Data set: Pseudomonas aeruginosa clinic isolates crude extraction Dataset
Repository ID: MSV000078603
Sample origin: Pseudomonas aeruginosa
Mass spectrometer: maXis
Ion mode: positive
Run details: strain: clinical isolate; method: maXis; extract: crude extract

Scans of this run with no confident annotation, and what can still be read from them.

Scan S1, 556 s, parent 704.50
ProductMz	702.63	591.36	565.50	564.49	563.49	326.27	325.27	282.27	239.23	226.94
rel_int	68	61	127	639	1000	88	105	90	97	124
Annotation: Ion formula probably C41H71NO6P+. Estimated probability 0.50.

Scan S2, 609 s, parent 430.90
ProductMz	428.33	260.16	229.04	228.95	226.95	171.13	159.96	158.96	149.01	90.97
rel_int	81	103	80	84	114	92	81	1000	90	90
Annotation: Reads as inorganic or metal-containing ion. This scan alone may not settle the call. Estimated probability 0.66.

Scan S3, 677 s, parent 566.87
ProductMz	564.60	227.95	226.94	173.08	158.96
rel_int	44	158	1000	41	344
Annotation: Reads as inorganic or metal-containing ion. Estimated probability 0.65.

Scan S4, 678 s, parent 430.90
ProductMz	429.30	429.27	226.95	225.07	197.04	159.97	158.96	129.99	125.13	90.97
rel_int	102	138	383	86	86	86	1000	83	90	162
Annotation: Reads as inorganic or metal-containing ion. This scan alone may not settle the call. Estimated probability 0.61.

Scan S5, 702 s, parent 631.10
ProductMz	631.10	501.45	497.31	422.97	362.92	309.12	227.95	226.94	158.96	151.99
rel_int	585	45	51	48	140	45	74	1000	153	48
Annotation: Reads as inorganic or metal-containing ion. Estimated probability 0.65.
